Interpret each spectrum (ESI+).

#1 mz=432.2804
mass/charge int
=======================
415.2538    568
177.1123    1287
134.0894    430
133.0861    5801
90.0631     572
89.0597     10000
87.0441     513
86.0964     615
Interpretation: Likely Nonaethylene glycol, OCCOCCOCCOCCOCCOCCOCCOCCOCCO (C18H38O10, [M+NH4]+). RT 2.5 min.
Candidates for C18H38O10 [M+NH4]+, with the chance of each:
  Nonaethylene glycol, OCCOCCOCCOCCOCCOCCOCCOCCOCCO: 0.86
  none of these: 0.14
Annotated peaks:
  415.2538 = C18H39O10+ (NH3 lost)
  177.1123 = C8H17O4+ (piece *CCOCCOCCOCCO)
  133.0861 = C6H13O3+ (piece *CCOCCOCCO)
  89.0597 = C4H9O2+ (piece *CCOCCO)
  87.0441 = C4H7O2+

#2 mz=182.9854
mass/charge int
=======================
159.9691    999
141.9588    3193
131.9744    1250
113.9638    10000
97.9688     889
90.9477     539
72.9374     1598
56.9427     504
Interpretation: Likely inorganic or metal-containing ion. RT 1.8 min.

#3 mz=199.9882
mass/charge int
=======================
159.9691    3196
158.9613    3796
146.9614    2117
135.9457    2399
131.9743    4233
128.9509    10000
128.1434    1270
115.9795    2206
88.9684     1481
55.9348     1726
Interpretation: Likely inorganic or metal-containing ion. RT 1.6 min.

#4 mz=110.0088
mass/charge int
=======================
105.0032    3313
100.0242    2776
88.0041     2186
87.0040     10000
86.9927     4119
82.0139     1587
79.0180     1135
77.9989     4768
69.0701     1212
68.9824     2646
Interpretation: Probably not a sample metabolite as such: magnesium adduct ion, MgC3H4NO2+. RT 2.2 min.

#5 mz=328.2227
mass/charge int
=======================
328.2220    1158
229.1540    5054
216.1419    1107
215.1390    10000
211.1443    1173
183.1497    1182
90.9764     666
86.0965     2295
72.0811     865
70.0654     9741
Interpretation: [M+H]+ of C16H29N3O4; a weak lead is CCC(C)C(NC(=O)C1CCCN1C(=O)C(N)C(C)C)C(=O)O or something close to it. RT 2.2 min.
Candidates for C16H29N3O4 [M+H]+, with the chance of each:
  Ile-Pro-Val, CCC(C)C(N)C(=O)N1CCCC1C(=O)NC(C(=O)O)C(C)C: 0.28
  Leu-Pro-Val, CC(C)CC(N)C(=O)N1CCCC1C(=O)NC(C(=O)O)C(C)C: 0.10
  CCC(C)C(NC(=O)C1CCCN1C(=O)C(N)C(C)C)C(=O)O: 0.03
  none of these: 0.59
Annotated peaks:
  328.2220 = C16H30N3O4+ (precursor)
  229.1540 = C11H21N2O3+ (C5H9NO lost)
  215.1390 = C10H19N2O3+
  211.1443 = C11H19N2O2+
  183.1497 = C10H19N2O+
  86.0965 = C5H12N+
  72.0811 = C4H10N+
  70.0654 = C4H8N+

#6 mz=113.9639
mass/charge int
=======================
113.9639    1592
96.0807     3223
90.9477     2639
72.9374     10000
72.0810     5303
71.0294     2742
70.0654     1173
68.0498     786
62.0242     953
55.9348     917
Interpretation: Probably not a sample metabolite as such: iron adduct ion, FeC2H4NO+. RT 2.1 min.

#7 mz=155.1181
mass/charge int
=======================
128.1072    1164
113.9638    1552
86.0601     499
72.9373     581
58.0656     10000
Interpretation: Likely formula C8H14N2O ([M+H]+, ion C8H15N2O+). RT 1.9 min.
Candidates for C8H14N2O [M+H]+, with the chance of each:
  N-(2-cyanopropan-2-yl)-2-methylpropanamide, CC(C)C(=O)NC(C)(C)C#N: 0.09
  N-(1-cyanopropyl)butanamide, CCCC(=O)NC(C#N)CC: 0.07
  N-(1-cyanopropyl)-2-methylpropanamide, CCC(C#N)NC(=O)C(C)C: 0.06
  none of these: 0.78
Annotated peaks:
  128.1072 = C7H14NO+ (HCN lost)
  86.0601 = C4H8NO+ (C4H7N lost)
  58.0656 = C3H8N+ (C5H7NO lost)

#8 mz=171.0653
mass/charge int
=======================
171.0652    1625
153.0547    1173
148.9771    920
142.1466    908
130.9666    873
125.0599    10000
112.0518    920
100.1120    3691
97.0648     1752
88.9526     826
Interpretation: [M+H]+ of C8H10O4; a weak lead is Penicillic acid, C=C(C)C(=O)C(=CC(=O)O)OC or something close to it. RT 2.4 min.
Candidates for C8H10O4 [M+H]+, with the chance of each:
  Penicillic acid, C=C(C)C(=O)C(=CC(=O)O)OC: 0.36
  5-hydroxy-4-methoxy-5-prop-1-en-2-ylfuran-2-one, C=C(C)C1(O)OC(=O)C=C1OC: 0.10
  2-methoxy-4-methyl-3-oxocyclopentene-1-carboxylic acid, COC1=C(C(=O)O)CC(C)C1=O: 0.05
  Aspersclerotiorone G, C=C(OC)C1(O)OC(=O)C=C1C: 0.04
  none of these: 0.45
Annotated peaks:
  171.0652 = C8H11O4+ (precursor)
  153.0547 = C8H9O3+ (H2O lost)
  125.0599 = C7H9O2+ (CH2O2 lost)
  97.0648 = C6H9O+ (C2H2O3 lost)

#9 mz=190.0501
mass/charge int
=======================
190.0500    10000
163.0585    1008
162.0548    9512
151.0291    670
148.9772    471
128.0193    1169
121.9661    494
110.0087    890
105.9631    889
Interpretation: Likely formula C10H7NO3 ([M+H]+, ion C10H8NO3+). This scan alone may not settle the call. RT 1.6 min.
Candidates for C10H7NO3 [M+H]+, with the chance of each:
  Kynurenic acid, O=C(O)c1cc(=O)c2ccccc2[nH]1: 0.27
  (8-hydroxyquinolin-2-yl) formate, O=COc1ccc2cccc(O)c2n1: 0.07
  4-acetyl-1,3-benzoxazole-2-carbaldehyde, CC(=O)c1cccc2oc(C=O)nc12: 0.04
  none of these: 0.62
Annotated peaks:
  190.0500 = C10H8NO3+ (precursor)
  162.0548 = C9H8NO2+ (CO lost)

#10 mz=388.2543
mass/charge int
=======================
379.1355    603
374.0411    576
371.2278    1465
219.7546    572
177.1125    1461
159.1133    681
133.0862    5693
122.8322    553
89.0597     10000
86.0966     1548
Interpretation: Likely Octaethylene glycol, OCCOCCOCCOCCOCCOCCOCCOCCO (C16H34O9, [M+NH4]+). RT 2.3 min.
Candidates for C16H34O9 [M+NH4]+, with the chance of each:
  Octaethylene glycol, OCCOCCOCCOCCOCCOCCOCCOCCO: 0.88
  none of these: 0.12
Annotated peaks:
  371.2278 = C16H35O9+ (NH3 lost)
  177.1125 = C8H17O4+ (piece *CCOCCOCCOCCO)
  133.0862 = C6H13O3+ (piece *CCOCCOCCO)
  89.0597 = C4H9O2+ (piece *CCOCCO)

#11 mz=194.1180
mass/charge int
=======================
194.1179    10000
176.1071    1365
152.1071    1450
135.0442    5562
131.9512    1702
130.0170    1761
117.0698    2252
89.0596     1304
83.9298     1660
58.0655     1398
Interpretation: Ion formula probably C11H16NO2+. RT 2.5 min.

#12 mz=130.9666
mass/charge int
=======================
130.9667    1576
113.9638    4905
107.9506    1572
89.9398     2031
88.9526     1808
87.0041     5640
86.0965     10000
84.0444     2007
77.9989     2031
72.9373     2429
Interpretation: Probably not a sample metabolite as such: iron adduct ion, FeC2H5NO2+. This scan alone may not settle the call. RT 1.8 min.

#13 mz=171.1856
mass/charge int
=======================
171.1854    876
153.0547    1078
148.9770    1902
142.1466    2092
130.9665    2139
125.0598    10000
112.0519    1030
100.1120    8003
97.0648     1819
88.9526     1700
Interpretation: Likely formula C10H22N2 ([M+H]+, ion C10H23N2+). Much of the strong signal is not assigned to this ion. RT 2.4 min.

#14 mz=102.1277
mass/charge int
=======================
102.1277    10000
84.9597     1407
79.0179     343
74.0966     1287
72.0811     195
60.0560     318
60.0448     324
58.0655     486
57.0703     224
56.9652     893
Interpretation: Likely formula C6H15N ([M+H]+, ion C6H16N+). RT 1.6 min.

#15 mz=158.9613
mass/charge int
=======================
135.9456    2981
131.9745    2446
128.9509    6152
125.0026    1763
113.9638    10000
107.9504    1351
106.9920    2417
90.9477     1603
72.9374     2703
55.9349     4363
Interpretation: Likely inorganic or metal-containing ion. RT 1.8 min.

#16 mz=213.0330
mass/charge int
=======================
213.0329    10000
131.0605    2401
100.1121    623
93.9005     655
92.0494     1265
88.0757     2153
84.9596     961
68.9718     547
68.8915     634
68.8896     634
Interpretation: Ion formula C8H9N2O3S+; adduct and structure open. This scan alone may not settle the call. RT 2.1 min.

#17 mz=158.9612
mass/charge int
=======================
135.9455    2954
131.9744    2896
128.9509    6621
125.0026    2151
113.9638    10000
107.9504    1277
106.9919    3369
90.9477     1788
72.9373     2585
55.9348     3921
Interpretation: Likely inorganic or metal-containing ion. RT 2.2 min.

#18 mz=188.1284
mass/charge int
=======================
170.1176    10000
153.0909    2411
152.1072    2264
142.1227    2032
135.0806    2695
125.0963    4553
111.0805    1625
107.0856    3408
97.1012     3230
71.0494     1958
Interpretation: [M+H]+ of C9H17NO3; best candidate, uncertain: 9-amino-9-oxononanoic acid, NC(=O)CCCCCCCC(=O)O. RT 2.5 min.
Candidates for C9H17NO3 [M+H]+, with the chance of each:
  9-amino-9-oxononanoic acid, NC(=O)CCCCCCCC(=O)O: 0.51
  8-amino-7-oxononanoic acid, CC(N)C(=O)CCCCCC(=O)O: 0.07
  8-amino-2-methyl-8-oxooctanoic acid, CC(CCCCCC(N)=O)C(=O)O: 0.05
  none of these: 0.37
Annotated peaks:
  170.1176 = C9H16NO2+ (H2O lost)
  153.0909 = C9H13O2+ (H2O + NH3 lost)
  152.1072 = C9H14NO+ (2 H2O lost)
  142.1227 = C8H16NO+ (CH2O2 lost)
  135.0806 = C9H11O+ (2 H2O + NH3 lost)
  125.0963 = C8H13O+ (CH5NO2 lost)
  111.0805 = C7H11O+ (C2H7NO2 lost)
  107.0856 = C8H11+ (CH7NO3 lost)
  97.1012 = C7H13+ (C2H5NO3 lost)
  71.0494 = C4H7O+

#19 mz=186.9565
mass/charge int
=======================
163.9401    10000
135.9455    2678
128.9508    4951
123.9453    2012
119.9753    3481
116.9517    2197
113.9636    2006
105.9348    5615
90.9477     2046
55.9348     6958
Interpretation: Likely inorganic or metal-containing ion. RT 1.7 min.

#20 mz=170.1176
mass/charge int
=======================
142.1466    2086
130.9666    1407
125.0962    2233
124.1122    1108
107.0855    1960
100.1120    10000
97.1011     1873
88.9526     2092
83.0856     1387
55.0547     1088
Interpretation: Likely formula C9H15NO2 ([M+H]+, ion C9H16NO2+). RT 2.5 min.
Annotated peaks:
  125.0962 = C8H13O+ (CH3NO lost)
  124.1122 = C8H14N+ (CH2O2 lost)
  107.0855 = C8H11+ (CH5NO2 lost)
  100.1120 = C6H14N+ (C3H2O2 lost)
  97.1011 = C7H13+ (C2H3NO2 lost)
  83.0856 = C6H11+ (C3H5NO2 lost)
  55.0547 = C4H7+

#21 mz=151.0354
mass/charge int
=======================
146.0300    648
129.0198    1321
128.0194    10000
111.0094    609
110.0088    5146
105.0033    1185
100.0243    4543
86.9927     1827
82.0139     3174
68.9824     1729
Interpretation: Probably not a sample metabolite as such: magnesium adduct ion, MgC5H7N2O2+. RT 2.1 min.

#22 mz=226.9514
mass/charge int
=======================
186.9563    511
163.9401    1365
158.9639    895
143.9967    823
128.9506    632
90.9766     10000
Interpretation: Likely inorganic or metal-containing ion. RT 1.7 min.

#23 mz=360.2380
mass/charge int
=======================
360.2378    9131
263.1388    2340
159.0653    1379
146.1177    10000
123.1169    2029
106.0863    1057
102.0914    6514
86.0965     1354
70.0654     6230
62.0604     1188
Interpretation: Likely formula C18H33NO6 ([M+H]+, ion C18H34NO6+). This scan alone may not settle the call. RT 2.4 min.
Annotated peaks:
  360.2378 = C18H34NO6+ (precursor)
  159.0653 = C7H11O4+
  146.1177 = C7H16NO2+
  123.1169 = C9H15+
  106.0863 = C4H12NO2+
  102.0914 = C5H12NO+
  86.0965 = C5H12N+
  70.0654 = C4H8N+
  62.0604 = C2H8NO+

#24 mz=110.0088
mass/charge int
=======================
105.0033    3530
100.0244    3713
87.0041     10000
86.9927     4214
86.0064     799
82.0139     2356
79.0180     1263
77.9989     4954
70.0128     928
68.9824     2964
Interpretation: Probably not a sample metabolite as such: magnesium adduct ion, MgC3H4NO2+. RT 1.5 min.

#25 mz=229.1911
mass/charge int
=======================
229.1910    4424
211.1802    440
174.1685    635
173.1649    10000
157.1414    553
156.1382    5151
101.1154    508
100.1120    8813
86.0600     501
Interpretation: Likely N-[6-(propanoylamino)hexyl]propanamide, CCC(=O)NCCCCCCNC(=O)CC (C12H24N2O2, [M+H]+). RT 2.6 min.
Candidates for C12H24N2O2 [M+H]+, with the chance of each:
  N-[6-(propanoylamino)hexyl]propanamide, CCC(=O)NCCCCCCNC(=O)CC: 0.74
  none of these: 0.26
Annotated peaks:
  229.1910 = C12H25N2O2+ (precursor)
  211.1802 = C12H23N2O+ (H2O lost)
  173.1649 = C9H21N2O+ (piece *NCCCCCCNC(=O)CC)
  156.1382 = C9H18NO+ (piece *CCCCCCNC(=O)CC)
  100.1120 = C6H14N+
  86.0600 = C4H8NO+ (piece *CNC(=O)CC)

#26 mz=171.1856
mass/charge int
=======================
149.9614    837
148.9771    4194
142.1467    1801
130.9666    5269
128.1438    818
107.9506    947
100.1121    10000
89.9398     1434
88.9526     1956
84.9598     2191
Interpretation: Likely formula C10H22N2 ([M+H]+, ion C10H23N2+). Much of the strong signal is not assigned to this ion. RT 1.5 min.

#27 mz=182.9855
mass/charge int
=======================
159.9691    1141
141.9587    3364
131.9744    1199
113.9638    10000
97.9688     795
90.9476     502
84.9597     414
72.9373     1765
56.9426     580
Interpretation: Likely inorganic or metal-containing ion. RT 2.4 min.

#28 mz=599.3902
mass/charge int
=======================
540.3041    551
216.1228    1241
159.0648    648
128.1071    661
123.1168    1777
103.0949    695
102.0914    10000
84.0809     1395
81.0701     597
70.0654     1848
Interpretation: Formula candidates: C31H55N2O9+, score 0.54. If C31H55N2O9+: peaks explained: 216.1228 C10H18NO4+, 159.0648 C7H11O4+, 128.1071 C7H14NO+, 123.1168 C9H15+, 102.0914 C5H12NO+, 84.0809 C5H10N+, 81.0701 C6H9+, 70.0654 C4H8N+. RT 2.5 min.

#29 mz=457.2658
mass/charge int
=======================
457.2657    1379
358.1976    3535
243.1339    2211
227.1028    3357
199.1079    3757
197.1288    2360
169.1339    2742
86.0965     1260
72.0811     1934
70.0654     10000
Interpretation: Ion formula probably C21H37N4O7+. RT 2.6 min.
Annotated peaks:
  457.2657 = C21H37N4O7+ (precursor)
  358.1976 = C16H28N3O6+ (C5H9NO lost)
  243.1339 = C11H19N2O4+
  227.1028 = C10H15N2O4+
  199.1079 = C9H15N2O3+
  197.1288 = C10H17N2O2+
  169.1339 = C9H17N2O+
  86.0965 = C5H12N+
  72.0811 = C4H10N+
  70.0654 = C4H8N+

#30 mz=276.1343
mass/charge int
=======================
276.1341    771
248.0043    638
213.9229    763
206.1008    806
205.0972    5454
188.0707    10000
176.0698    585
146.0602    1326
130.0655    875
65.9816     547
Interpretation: [M+H]+ of C14H17N3O3; probably Alanyl-tryptophan, CC(N)C(=O)NC(Cc1c[nH]c2ccccc12)C(=O)O or a near isomer. RT 1.9 min.
Candidates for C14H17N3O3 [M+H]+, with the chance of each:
  Alanyl-tryptophan, CC(N)C(=O)NC(Cc1c[nH]c2ccccc12)C(=O)O: 0.71
  none of these: 0.29
Annotated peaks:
  276.1341 = C14H18N3O3+ (precursor)
  205.0972 = C11H13N2O2+ (C3H5NO lost)
  188.0707 = C11H10NO2+ (C3H8N2O lost)
  176.0698 = C10H10NO2+
  146.0602 = C9H8NO+
  130.0655 = C9H8N+

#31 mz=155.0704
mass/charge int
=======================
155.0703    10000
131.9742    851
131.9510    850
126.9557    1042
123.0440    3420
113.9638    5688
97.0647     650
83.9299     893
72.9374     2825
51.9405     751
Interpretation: Ion formula probably C8H11O3+. The call may need more than this one scan. RT 2.3 min.

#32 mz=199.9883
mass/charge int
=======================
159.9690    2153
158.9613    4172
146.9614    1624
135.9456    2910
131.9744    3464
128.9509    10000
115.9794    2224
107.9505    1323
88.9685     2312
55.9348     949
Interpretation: Likely inorganic or metal-containing ion. RT 1.9 min.

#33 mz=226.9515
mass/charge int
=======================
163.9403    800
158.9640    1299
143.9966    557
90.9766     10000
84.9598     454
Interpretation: Likely inorganic or metal-containing ion. RT 2.5 min.

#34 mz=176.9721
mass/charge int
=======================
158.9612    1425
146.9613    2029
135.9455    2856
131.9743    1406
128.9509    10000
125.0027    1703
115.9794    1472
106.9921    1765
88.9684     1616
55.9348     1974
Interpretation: Likely inorganic or metal-containing ion. RT 1.8 min.

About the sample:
Species: Mus sp.
Instrument: Q Exactive
Material: small intestine lumen contents
Study: Mice GI lumen contents
Accession: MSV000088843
